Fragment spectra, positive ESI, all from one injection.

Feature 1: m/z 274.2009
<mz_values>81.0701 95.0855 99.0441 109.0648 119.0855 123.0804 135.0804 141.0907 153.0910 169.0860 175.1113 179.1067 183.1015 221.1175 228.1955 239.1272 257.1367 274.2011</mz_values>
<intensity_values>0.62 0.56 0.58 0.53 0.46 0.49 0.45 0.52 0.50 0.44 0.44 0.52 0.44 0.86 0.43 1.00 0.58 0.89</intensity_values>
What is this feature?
Tentative composition C14H28NO4+. A better scan would help confirm this. Confidence 0.86. Retention time: 2.2 min.

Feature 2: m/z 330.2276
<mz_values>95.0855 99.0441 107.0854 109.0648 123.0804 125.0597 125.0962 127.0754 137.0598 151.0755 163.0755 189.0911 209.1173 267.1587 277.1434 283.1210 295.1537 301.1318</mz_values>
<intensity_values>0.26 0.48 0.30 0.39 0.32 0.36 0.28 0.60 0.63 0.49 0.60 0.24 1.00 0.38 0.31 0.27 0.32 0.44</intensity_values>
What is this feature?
Tentative composition C17H32NO5+. A better scan would help confirm this. Confidence 0.64. Retention time: 2.2 min.

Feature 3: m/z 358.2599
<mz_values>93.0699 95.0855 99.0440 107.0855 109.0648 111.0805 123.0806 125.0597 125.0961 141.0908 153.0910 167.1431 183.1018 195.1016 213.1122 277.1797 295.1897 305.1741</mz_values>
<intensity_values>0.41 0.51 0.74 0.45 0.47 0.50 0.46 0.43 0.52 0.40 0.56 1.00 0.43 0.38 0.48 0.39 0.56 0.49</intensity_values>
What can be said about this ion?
Tentative composition C19H36NO5+. Confidence 0.56. Retention time: 2.5 min.

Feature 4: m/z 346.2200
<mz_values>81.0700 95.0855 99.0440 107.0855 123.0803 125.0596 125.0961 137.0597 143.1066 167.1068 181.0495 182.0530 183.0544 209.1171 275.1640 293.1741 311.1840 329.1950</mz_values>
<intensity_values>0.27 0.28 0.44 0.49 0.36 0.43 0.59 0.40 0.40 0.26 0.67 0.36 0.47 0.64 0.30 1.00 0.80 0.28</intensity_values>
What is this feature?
Tentative composition C17H32NO6+. A better scan would help confirm this. Confidence 0.73. Retention time: 2.4 min.

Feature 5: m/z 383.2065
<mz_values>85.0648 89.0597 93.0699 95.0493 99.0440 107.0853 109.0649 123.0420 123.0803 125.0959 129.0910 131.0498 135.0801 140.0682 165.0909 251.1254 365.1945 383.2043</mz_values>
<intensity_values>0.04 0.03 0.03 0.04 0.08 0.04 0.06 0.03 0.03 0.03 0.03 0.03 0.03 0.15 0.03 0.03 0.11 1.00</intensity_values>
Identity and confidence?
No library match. No confident formula. Mass differences fit H2O to 365.1945. By mass alone: 107.0853 C8H11+, 93.0699 C7H9+, 89.0597 C4H9O2+. Commonly read as 89.0597 (polyethylene glycol unit), though other structures fit. Retention time: 2.2 min.

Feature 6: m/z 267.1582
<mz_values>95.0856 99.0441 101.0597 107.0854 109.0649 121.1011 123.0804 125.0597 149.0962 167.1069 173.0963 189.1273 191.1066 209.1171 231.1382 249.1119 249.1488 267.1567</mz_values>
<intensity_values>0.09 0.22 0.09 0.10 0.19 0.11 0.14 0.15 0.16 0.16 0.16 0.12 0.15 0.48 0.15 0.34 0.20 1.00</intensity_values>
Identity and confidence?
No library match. No confident formula. Mass differences fit H2O to 249.1488, 2 H2O to 231.1382, C6H10O4 to 121.1011. By mass alone: 121.1011 C9H13+, 107.0854 C8H11+, 95.0856 C7H11+. Retention time: 1.8 min.

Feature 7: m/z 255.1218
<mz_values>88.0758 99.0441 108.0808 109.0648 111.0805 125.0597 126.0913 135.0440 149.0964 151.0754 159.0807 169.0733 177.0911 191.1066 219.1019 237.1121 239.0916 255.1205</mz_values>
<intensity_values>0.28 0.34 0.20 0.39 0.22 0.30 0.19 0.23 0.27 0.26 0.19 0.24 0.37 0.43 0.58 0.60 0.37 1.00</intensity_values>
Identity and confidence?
Tentative composition C13H19O5+. Confidence 0.83. Retention time: 1.9 min.

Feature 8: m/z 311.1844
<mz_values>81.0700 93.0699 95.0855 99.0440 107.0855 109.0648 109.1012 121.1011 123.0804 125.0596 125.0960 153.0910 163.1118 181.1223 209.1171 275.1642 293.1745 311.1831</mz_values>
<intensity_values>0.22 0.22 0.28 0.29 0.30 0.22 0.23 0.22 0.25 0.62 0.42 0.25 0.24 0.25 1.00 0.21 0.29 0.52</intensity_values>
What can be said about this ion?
Tentative composition C17H27O5+. A better scan would help confirm this. Confidence 0.77. Retention time: 2.4 min.

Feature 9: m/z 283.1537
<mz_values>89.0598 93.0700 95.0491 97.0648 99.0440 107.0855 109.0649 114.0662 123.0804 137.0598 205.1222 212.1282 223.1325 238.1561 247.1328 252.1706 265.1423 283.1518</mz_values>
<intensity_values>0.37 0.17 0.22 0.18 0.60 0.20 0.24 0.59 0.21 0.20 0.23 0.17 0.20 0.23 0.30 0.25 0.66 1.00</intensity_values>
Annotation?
Ion C15H23O5+, likely [M+H]+ of C15H22O5; structure open. A better scan would help confirm this. Confidence 0.79. Retention time: 2.2 min.
Structure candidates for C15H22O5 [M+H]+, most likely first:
artemisinin, CC1CCC2C(C)C(=O)OC3OC4(C)CCC1C32OO4 0.41
Carabrolactone A, CC1C(=O)OC2CC3(C)OC3CC(O)C3(C)OC3CC21 0.05
CC1CCC2C(C)C(=O)OC23C2OOC(C)(CCC13)O2 0.05
3,4-dimethyl-5-carboxypropyl-2-furanpentanoic acid, Cc1c(CCCCC(=O)O)oc(CCCC(=O)O)c1C 0.04
CC1CCC23OOC(C)(O2)C2OC3(C1)C(C)C(=O)C2C 0.03
none of these 0.42

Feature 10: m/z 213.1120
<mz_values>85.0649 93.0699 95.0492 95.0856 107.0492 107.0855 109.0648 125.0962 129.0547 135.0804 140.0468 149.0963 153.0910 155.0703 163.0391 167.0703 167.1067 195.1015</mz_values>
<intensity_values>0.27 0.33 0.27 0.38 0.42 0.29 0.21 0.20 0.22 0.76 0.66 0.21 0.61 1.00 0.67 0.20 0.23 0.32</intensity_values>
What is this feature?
Ion C11H17O4+, likely [M+H]+ of C11H16O4; structure open. A better scan would help confirm this. Confidence 0.91. Retention time: 1.6 min.

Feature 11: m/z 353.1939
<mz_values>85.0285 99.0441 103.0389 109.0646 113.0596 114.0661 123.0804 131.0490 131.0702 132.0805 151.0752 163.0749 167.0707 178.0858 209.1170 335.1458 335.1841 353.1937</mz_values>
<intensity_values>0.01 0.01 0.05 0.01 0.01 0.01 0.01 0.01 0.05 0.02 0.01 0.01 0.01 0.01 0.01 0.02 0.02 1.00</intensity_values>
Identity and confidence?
Tentative composition C17H30NaO6+. A better scan would help confirm this. Confidence 0.81. Retention time: 1.9 min.

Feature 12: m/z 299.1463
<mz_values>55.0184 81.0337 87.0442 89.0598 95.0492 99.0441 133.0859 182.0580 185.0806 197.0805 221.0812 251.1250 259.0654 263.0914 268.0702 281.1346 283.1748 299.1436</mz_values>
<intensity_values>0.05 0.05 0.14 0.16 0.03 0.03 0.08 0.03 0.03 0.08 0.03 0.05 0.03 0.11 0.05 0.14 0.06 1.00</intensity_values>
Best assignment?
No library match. No confident formula. Mass differences fit H2O to 281.1346. By mass alone: 89.0598 C4H9O2+, 87.0442 C4H7O2+, 55.0184 C3H3O+. Commonly read as 89.0598 (polyethylene glycol unit), though other structures fit. Retention time: 1.6 min.

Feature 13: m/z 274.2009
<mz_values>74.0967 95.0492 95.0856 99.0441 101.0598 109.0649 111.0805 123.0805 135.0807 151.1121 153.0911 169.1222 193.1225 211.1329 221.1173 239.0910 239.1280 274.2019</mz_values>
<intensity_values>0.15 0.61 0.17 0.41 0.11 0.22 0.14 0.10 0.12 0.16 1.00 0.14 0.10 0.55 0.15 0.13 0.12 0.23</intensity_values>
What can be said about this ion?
Tentative composition C14H28NO4+. Confidence 0.69. Retention time: 1.7 min.

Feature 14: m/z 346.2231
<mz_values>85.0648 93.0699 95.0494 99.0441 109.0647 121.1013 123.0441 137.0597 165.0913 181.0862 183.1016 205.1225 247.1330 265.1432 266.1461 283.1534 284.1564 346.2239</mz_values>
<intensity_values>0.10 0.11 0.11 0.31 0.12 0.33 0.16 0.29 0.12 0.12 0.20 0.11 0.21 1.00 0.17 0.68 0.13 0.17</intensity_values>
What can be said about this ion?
Tentative composition C17H32NO6+. Confidence 0.59. Retention time: 1.8 min.

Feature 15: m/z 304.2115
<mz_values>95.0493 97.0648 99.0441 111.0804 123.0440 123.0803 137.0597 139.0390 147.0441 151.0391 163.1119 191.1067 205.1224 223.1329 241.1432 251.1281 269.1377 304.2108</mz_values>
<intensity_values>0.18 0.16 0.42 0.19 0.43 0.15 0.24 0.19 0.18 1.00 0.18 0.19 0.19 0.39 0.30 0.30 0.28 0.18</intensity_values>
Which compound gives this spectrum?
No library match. No confident formula. Retention time: 1.8 min.

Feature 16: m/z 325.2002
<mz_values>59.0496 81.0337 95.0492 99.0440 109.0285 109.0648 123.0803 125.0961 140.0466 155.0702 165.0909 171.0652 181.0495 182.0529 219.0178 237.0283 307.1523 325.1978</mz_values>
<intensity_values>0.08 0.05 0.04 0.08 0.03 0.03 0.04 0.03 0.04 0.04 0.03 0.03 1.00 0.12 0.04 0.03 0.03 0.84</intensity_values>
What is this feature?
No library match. Ranked ion formulas (unconfirmed): C18H29O5+ (score 0.78, explains 81%). By mass alone: 59.0496 C3H7O+. Retention time: 2.4 min.

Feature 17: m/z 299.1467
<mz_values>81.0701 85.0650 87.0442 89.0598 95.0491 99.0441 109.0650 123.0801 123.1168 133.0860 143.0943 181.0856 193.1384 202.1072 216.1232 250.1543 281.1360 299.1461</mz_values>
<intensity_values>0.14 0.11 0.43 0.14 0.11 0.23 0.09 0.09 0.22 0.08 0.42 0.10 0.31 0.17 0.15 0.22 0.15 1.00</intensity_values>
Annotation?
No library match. No confident formula. Mass differences fit H2O to 281.1360. By mass alone: 123.1168 C9H15+, 89.0598 C4H9O2+, 87.0442 C4H7O2+, 81.0701 C6H9+. Commonly read as 89.0598 (polyethylene glycol unit), though other structures fit. Retention time: 1.8 min.

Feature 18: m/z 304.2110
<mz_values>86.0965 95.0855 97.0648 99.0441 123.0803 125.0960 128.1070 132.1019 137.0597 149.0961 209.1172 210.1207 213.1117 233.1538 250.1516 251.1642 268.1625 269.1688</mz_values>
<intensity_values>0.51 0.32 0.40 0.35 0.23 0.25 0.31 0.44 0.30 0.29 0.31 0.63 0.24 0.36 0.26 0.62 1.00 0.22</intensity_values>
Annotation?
Ion C15H30NO5+, likely [M+H]+ of C15H29NO5; structure open. Confidence 0.74. Retention time: 2.3 min.

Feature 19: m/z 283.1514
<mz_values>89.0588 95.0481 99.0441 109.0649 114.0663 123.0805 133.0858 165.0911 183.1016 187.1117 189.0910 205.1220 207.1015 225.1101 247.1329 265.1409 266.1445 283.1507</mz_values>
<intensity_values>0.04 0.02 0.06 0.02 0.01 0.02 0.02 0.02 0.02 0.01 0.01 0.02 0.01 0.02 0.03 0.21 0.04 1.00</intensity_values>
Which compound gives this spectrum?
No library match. Ranked ion formulas (unconfirmed): C13H24NaO5+ (score 0.14, explains 85%). Mass differences fit H2O to 265.1409. By mass alone: 89.0588 C4H9O2+. Commonly read as 89.0588 (polyethylene glycol unit), though other structures fit. Retention time: 1.8 min.

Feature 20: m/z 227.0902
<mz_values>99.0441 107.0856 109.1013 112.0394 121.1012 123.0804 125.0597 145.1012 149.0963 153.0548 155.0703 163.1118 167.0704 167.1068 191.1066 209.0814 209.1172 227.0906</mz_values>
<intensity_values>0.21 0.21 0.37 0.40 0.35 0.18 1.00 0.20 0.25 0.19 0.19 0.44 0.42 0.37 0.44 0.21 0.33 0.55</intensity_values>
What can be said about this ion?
Ion C11H15O5+, likely [M+H]+ of C11H14O5; structure open. Confidence 0.84. Retention time: 1.7 min.

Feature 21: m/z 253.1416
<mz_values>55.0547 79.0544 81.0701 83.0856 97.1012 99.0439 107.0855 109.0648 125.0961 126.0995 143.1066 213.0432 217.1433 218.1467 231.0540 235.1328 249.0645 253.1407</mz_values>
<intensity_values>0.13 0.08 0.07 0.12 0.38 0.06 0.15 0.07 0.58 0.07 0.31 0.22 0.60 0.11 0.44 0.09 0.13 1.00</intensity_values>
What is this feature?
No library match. No confident formula. By mass alone: 107.0855 C8H11+, 97.1012 C7H13+, 83.0856 C6H11+, 79.0544 C6H7+, 55.0547 C4H7+. Retention time: 2.0 min.

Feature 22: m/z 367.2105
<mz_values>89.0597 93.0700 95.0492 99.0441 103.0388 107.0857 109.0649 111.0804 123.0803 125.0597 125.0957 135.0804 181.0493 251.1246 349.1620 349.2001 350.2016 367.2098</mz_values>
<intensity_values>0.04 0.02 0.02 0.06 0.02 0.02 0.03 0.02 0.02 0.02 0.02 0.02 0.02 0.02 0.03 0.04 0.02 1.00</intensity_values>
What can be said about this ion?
Tentatively delta14-9-PhytoF, CCC(O)C=CC(O)C1CC(O)C(CCCCCCCC(=O)O)O1 or a related isomer (C18H32O6, [M+Na]+). Confidence 0.50. Retention time: 2.2 min.

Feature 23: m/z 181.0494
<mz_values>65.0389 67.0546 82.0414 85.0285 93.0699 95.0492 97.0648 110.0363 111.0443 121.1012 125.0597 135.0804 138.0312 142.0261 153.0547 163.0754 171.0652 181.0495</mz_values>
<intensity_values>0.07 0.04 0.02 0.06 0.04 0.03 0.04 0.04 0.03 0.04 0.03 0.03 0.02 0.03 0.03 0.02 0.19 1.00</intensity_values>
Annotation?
The ion is C9H9O4+. May be an in-source fragment. Confidence 1.00. Retention time: 2.1 min.

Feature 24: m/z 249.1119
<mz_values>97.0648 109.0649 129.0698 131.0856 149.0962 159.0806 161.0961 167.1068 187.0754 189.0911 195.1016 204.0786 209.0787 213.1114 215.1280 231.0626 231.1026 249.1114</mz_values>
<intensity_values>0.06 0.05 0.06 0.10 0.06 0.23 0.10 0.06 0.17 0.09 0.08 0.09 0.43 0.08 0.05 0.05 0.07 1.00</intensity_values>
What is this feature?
Ion C14H17O4+, likely [M+H]+ of C14H16O4; structure open. Confidence 0.71. Retention time: 1.9 min.

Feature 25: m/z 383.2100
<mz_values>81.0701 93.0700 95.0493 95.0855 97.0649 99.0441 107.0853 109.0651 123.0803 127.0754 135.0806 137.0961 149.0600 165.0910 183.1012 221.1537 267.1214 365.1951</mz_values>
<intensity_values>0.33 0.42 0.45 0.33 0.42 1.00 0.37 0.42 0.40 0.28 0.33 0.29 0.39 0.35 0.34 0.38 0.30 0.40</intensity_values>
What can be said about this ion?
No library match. Ranked ion formulas (unconfirmed): C17H35O7S+ (score 0.22, explains 90%). By mass alone: 107.0853 C8H11+, 95.0855 C7H11+, 93.0700 C7H9+, 81.0701 C6H9+. Retention time: 2.4 min.

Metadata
Source: Homo sapiens
Instrument: Q Exactive
Sample: time: day 8; extract: ethanol-water (9:1); method: C18 reverse phase, positive ESI, Q Exactive; material: oral cavity swab
